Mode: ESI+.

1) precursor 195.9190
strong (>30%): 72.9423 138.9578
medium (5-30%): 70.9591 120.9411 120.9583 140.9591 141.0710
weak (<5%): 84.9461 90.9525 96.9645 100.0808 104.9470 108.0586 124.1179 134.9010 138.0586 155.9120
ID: Likely inorganic or metal-containing ion. Confidence 0.80. Elutes at 0.3 min.

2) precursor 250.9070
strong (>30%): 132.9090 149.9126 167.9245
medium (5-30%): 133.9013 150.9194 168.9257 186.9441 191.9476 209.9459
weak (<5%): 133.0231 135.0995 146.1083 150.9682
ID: Likely inorganic or metal-containing ion. Confidence 0.80. Elutes at 0.4 min.

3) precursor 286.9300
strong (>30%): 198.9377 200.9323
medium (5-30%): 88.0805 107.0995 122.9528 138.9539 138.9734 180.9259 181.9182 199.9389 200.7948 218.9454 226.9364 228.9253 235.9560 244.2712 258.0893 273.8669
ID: Likely inorganic or metal-containing ion. Confidence 0.65. Elutes at 0.4 min.

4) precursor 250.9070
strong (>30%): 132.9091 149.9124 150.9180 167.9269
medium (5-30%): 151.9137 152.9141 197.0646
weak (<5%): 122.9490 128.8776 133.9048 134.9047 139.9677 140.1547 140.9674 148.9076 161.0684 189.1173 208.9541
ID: Likely inorganic or metal-containing ion. Confidence 0.80. Elutes at 0.4 min.

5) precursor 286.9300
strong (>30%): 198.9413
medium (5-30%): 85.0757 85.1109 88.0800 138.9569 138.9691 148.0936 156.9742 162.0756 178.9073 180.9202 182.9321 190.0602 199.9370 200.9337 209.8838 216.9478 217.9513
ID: Likely inorganic or metal-containing ion. Confidence 0.65. Elutes at 0.4 min.

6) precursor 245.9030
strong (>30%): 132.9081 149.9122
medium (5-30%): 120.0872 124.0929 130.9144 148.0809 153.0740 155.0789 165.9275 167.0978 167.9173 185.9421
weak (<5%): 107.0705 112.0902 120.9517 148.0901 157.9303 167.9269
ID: Likely inorganic or metal-containing ion. Confidence 0.80. Elutes at 0.4 min.

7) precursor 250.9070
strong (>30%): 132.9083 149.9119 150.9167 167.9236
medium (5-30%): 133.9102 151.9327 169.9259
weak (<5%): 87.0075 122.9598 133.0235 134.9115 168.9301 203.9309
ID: Likely inorganic or metal-containing ion. Confidence 0.80. Elutes at 0.4 min.

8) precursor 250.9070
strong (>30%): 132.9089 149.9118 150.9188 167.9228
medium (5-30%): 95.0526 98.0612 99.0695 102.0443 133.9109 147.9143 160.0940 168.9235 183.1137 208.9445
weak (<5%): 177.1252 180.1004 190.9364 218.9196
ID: Likely inorganic or metal-containing ion. Confidence 0.80. Elutes at 0.4 min.

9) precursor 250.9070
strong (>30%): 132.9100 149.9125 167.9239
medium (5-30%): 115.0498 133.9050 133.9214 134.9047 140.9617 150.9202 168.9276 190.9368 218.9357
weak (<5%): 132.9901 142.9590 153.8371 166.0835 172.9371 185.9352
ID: Likely inorganic or metal-containing ion. Confidence 0.80. Elutes at 0.4 min.

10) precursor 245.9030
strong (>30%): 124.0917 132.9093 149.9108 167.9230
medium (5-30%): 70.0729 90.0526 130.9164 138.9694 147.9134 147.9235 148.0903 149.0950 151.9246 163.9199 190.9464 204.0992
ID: Likely inorganic or metal-containing ion. Confidence 0.80. Elutes at 0.4 min.

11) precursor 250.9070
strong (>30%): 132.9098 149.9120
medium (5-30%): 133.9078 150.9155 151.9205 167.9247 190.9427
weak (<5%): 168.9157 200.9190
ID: Likely inorganic or metal-containing ion. Confidence 0.80. Elutes at 0.4 min.

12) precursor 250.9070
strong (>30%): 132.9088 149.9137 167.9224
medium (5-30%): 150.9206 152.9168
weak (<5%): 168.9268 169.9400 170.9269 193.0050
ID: Likely inorganic or metal-containing ion. Confidence 0.80. Elutes at 0.4 min.

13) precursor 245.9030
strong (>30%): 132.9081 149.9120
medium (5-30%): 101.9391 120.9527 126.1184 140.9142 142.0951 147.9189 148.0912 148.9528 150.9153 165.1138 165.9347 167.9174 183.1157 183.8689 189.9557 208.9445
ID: Likely inorganic or metal-containing ion. Confidence 0.80. Elutes at 0.4 min.

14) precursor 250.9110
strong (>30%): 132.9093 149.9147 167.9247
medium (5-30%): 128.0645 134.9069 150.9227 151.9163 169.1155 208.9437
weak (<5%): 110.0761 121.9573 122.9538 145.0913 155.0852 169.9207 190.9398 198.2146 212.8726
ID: Likely inorganic or metal-containing ion. Confidence 0.80. Elutes at 0.4 min.

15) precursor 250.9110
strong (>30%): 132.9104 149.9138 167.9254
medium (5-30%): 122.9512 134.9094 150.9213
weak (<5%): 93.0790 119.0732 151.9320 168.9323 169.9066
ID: Likely inorganic or metal-containing ion. Confidence 0.80. Elutes at 0.4 min.

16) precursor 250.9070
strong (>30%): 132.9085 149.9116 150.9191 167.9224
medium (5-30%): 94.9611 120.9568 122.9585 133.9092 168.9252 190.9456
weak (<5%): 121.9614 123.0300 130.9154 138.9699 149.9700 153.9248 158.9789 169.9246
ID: Likely inorganic or metal-containing ion. Confidence 0.80. Elutes at 0.5 min.

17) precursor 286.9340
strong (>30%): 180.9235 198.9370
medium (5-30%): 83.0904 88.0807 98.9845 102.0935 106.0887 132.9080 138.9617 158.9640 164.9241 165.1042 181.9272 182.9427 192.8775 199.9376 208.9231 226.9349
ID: Likely inorganic or metal-containing ion. Confidence 0.65. Elutes at 0.5 min.

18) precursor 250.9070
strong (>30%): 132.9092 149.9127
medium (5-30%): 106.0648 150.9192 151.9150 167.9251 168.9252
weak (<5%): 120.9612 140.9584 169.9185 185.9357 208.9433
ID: Likely inorganic or metal-containing ion. Confidence 0.80. Elutes at 0.5 min.

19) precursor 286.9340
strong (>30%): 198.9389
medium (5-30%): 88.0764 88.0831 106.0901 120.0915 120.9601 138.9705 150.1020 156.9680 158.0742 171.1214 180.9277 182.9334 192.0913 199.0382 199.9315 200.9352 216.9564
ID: Likely inorganic or metal-containing ion. A better scan would help confirm this. Confidence 0.74. Elutes at 0.5 min.

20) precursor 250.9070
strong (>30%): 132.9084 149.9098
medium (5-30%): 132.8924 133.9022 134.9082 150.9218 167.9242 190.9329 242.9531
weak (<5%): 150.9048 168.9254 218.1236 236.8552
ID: Likely inorganic or metal-containing ion. Confidence 0.80. Elutes at 0.5 min.

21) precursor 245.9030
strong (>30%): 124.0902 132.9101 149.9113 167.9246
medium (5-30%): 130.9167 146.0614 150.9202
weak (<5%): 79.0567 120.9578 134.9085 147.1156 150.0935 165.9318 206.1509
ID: Likely inorganic or metal-containing ion. Confidence 0.80. Elutes at 0.5 min.

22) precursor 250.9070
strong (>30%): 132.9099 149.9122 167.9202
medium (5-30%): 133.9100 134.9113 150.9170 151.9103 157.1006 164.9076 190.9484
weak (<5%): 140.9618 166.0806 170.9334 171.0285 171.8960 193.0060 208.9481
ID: Likely inorganic or metal-containing ion. Confidence 0.80. Elutes at 0.5 min.

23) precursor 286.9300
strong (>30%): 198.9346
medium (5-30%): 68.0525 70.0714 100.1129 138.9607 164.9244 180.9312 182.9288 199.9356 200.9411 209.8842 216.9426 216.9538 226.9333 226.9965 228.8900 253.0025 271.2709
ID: Likely inorganic or metal-containing ion. Confidence 0.80. Elutes at 0.5 min.

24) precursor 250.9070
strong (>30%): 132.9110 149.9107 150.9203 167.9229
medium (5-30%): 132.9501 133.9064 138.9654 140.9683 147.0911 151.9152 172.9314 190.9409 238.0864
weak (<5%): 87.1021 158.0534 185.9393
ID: Likely inorganic or metal-containing ion. Confidence 0.80. Elutes at 0.5 min.

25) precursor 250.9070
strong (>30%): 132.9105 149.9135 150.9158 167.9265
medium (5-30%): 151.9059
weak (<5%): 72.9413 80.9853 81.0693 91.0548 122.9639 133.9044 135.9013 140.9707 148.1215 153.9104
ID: Likely inorganic or metal-containing ion. Confidence 0.80. Elutes at 0.5 min.
